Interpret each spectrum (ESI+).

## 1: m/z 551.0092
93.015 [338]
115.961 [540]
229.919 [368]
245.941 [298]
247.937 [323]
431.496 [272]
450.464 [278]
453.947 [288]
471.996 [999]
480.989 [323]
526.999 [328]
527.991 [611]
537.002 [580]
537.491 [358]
Reads as inorganic or metal-containing ion. RT 751 s.

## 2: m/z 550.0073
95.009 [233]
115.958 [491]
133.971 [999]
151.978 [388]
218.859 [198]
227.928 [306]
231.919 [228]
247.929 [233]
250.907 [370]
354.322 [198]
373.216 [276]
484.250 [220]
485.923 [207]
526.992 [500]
Reads as inorganic or metal-containing ion. RT 764 s.

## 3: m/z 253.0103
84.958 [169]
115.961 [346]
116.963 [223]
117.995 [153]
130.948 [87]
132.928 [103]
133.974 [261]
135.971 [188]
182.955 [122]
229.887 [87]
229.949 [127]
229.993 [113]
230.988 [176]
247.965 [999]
Reads as inorganic or metal-containing ion. RT 757 s.

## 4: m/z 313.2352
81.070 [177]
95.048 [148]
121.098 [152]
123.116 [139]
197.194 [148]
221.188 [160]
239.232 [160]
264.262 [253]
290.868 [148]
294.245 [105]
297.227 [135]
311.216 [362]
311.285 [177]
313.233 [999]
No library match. No confident formula. By mass alone: 123.116 C9H15+, 81.070 C6H9+. RT 706 s.

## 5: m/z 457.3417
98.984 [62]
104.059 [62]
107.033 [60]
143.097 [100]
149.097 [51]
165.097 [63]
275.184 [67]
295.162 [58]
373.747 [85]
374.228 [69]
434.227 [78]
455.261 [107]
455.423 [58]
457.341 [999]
Ion formula probably C24H51NaO4P+. Another ion of the same compound would help confirm this. RT 704 s.

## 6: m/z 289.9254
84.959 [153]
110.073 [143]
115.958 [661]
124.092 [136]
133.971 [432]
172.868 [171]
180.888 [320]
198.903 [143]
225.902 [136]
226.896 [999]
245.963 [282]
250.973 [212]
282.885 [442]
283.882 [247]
Reads as inorganic or metal-containing ion. RT 769 s.

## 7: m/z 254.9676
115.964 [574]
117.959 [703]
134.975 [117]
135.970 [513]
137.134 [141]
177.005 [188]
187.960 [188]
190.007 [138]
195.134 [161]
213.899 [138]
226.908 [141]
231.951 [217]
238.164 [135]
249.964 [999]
Reads as inorganic or metal-containing ion. RT 754 s.

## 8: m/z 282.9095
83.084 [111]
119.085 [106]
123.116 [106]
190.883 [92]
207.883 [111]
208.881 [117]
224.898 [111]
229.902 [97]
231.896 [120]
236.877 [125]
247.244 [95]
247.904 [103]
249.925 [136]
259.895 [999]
Reads as inorganic or metal-containing ion. RT 743 s.

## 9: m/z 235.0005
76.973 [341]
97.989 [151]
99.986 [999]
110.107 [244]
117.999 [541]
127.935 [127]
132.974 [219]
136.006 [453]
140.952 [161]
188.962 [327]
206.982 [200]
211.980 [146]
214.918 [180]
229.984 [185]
Reads as inorganic or metal-containing ion. RT 758 s.

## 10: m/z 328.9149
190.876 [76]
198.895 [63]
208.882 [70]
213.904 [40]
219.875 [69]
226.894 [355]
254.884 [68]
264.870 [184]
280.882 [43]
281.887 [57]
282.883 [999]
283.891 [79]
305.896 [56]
Reads as inorganic or metal-containing ion. RT 765 s.

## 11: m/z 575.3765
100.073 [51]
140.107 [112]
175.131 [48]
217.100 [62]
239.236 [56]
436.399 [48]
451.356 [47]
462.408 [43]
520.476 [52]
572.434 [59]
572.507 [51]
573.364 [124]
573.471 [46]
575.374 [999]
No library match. No confident formula. By mass alone: 140.107 C8H14NO+. RT 711 s.

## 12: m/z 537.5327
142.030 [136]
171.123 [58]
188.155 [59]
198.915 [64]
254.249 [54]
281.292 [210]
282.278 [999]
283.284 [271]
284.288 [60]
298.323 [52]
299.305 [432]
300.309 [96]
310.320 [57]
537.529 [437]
Tentatively N-[2-(hexadecanoylamino)ethyl]hexadecanamide, CCCCCCCCCCCCCCCC(=O)NCCNC(=O)CCCCCCCCCCCCCCC or a related isomer (C34H68N2O2, [M+H]+). Likely class: Fatty Acyls. A better scan would help confirm this. RT 712 s.
Candidates for C34H68N2O2 [M+H]+, with the chance of each: N-[2-(hexadecanoylamino)ethyl]hexadecanamide, CCCCCCCCCCCCCCCC(=O)NCCNC(=O)CCCCCCCCCCCCCCC 0.65; not listed 0.35
Assigned peaks: 537.529 C34H69N2O2+ precursor; 299.305 C18H39N2O+; 282.278 C18H36NO+

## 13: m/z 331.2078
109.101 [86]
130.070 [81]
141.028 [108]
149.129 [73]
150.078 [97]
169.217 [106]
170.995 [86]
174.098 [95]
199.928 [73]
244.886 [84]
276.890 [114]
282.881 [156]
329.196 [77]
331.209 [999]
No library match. No confident formula. By mass alone: 109.101 C8H13+. RT 683 s.

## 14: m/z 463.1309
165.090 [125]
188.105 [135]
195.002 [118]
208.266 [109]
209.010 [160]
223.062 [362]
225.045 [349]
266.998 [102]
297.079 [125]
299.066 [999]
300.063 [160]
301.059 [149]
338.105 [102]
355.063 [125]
Ion formula probably C23H22F3N2O3S+. RT 718 s.
Assigned peaks: 355.063 C20H12F3NS+•; 300.063 C17H12F2NS+; 165.090 C10H13O2+

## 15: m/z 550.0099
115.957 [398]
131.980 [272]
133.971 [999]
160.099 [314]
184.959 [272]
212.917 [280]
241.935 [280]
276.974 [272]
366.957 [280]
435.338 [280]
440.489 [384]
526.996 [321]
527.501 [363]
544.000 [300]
Reads as inorganic or metal-containing ion. RT 673 s.

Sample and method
Sample origin: Homo sapiens
Instrument: maXis
Run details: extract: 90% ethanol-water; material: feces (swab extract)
Dataset: AMG Veg 500 09222016
